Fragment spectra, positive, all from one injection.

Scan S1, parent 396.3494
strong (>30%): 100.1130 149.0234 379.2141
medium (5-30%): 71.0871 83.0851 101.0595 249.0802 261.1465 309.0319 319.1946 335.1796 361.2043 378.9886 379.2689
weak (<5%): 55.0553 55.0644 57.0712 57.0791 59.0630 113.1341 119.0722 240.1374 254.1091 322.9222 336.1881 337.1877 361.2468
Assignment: Small ions: 100.1130 C6H14N+, 83.0851 C6H11+. Elutes at 60 s.

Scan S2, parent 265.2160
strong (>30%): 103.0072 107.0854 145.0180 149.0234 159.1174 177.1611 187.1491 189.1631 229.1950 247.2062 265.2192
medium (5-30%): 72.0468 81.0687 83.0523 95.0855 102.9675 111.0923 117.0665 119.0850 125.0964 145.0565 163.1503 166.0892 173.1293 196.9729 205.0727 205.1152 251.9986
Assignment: The ion is C17H29O2+. Elutes at 61 s.

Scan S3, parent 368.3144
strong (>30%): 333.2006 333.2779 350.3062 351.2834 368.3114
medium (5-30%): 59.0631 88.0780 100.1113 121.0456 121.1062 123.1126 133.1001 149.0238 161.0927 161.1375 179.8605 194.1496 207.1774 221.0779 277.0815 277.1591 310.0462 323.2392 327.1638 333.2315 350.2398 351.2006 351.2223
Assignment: Neutral losses: H2O + NH3 to 333.2779. Small ions: 100.1113 C6H14N+. Elutes at 61 s.

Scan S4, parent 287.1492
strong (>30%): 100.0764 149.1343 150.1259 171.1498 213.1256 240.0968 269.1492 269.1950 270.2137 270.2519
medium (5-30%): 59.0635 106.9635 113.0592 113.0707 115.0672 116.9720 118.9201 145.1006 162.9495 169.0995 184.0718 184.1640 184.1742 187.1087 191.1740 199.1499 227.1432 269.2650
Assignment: Ion formula probably C14H23O6+. This spectrum alone may not be enough to confirm it. Elutes at 66 s.

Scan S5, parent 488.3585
strong (>30%): 359.2066 [C18H31O7+ from *c1ccc(OCCOCCOCCOCCOCCOCCO)cc1] 471.3311 [C26H47O7+ loss of NH3] 488.3578 [C26H50NO7+ (precursor)]
medium (5-30%): 121.0650 [C8H9O+] 133.0858 165.0912 [C10H13O2+] 177.1125 233.1888 [C16H25O+ from *CCOc1ccc(C(C)(C)CC(C)(C)C)cc1] 277.2168
weak (<5%): 57.0717 89.0602 147.0803 209.1167 [C12H17O3+] 271.1516 315.1802 321.2415
Assignment: [M+NH4]+ of C26H46O7, probably CC(C)(C)CC(C)(C)c1ccc(OCCOCCOCCOCCOCCOCCO)cc1. Likely class: Benzene and substituted derivatives. (p = 0.78). Elutes at 70 s.
Possible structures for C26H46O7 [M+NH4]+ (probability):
  CC(C)(C)CC(C)(C)c1ccc(OCCOCCOCCOCCOCCOCCO)cc1, p=0.78
  something else, p=0.22

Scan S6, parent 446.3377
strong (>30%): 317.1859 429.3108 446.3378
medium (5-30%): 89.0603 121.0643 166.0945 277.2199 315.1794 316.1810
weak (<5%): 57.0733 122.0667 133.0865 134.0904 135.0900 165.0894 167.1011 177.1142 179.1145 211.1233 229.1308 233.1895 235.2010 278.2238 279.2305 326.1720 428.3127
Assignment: Ion formula probably C24H46NO6+. What was isolated is the M+2 isotope of that ion. (p = 0.63). Elutes at 74 s.

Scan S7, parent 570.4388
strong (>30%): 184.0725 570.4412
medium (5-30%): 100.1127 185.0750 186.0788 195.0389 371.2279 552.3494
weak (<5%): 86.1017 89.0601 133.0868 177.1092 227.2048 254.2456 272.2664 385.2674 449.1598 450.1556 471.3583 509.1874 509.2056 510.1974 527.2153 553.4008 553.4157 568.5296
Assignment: Small ions: 133.0868 C6H13O3+, 100.1127 C6H14N+. Elutes at 75 s.

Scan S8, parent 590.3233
strong (>30%): 531.2491 [C27H41NaO7P+ loss of C3H9N] 590.3238 [C30H50NNaO7P+ (precursor)]
medium (5-30%): 385.2715 407.2553
weak (<5%): 86.0964 104.1059 146.9843 [C4H4O4P+] 163.1521 184.0697 195.0325 198.1452 247.2023 313.2744 396.0914 433.3233 457.2419 510.4324 530.2236 532.2795 572.3690 573.4213 581.8845
Assignment: A weak lead: LPC 22:6, C30H50NO7P, [M+Na]+. (p = 0.62). Elutes at 75 s.

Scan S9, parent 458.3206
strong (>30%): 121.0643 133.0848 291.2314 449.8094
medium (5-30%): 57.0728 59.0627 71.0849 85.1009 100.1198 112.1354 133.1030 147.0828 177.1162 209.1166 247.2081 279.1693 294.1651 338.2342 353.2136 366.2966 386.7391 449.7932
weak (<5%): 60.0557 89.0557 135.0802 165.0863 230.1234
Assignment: Small ions: 85.1009 C6H13+, 71.0849 C5H11+. Elutes at 77 s.

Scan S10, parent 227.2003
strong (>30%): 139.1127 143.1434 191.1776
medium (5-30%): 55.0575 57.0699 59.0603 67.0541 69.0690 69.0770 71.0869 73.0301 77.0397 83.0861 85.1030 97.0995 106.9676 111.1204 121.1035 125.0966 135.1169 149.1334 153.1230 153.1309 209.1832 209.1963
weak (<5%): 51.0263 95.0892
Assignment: Small ions: 143.1434 C9H19O+, 139.1127 C9H15O+, 125.0966 C8H13O+, 83.0861 C6H11+, 69.0690 C5H9+, 67.0541 C5H7+, 57.0699 C4H9+. Elutes at 88 s.

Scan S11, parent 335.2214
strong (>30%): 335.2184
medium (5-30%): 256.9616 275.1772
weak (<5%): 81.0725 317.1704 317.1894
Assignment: Ion formula probably C18H32NaO4+. This ion alone may not settle the call. Elutes at 89 s.

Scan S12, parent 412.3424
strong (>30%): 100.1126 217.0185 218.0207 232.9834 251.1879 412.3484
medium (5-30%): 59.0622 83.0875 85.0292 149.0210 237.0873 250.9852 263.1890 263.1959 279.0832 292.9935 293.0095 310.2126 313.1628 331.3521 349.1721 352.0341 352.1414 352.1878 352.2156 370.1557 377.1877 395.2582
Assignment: Ion formula probably C24H46NO4+. Elutes at 89 s.

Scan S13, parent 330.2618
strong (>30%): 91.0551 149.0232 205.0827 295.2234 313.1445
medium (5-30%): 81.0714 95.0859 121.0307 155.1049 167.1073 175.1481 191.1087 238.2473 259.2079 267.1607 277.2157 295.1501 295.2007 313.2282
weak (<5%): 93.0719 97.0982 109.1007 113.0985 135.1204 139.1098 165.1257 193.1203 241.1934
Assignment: The ion is C18H36NO4+. Elutes at 91 s.

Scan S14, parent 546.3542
strong (>30%): 184.0733 [C5H15NO4P+] 546.3530 [C28H53NO7P+ (precursor)]
medium (5-30%): 487.2695 528.3450 [C28H51NO6P+ loss of H2O]
weak (<5%): 86.0969 124.9998 [C2H6O4P+] 146.9810 341.2962 486.2688
Assignment: A weak lead: LPC 20:3, C28H52NO7P, [M+H]+. (p = 0.69). Elutes at 100 s.

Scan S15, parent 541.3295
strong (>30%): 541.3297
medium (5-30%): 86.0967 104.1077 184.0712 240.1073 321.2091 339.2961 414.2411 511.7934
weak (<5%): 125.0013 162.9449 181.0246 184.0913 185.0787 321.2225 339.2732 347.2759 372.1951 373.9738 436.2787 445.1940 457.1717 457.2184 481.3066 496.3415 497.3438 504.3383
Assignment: Neutral losses: C2H4O2 to 481.3066. Small ions: 104.1077 C5H14NO+, 86.0967 C5H12N+. Commonly read as 104.1077 (choline), though other structures fit. Elutes at 102 s.

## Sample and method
Sample origin: Homo sapiens
Strain: HepG2
Material: cultured liver cells
Method: positive mode QTOF
Dataset: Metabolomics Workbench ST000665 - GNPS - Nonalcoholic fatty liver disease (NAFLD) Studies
Tags: Metabolomics Workbench, ST000665, MS analysis
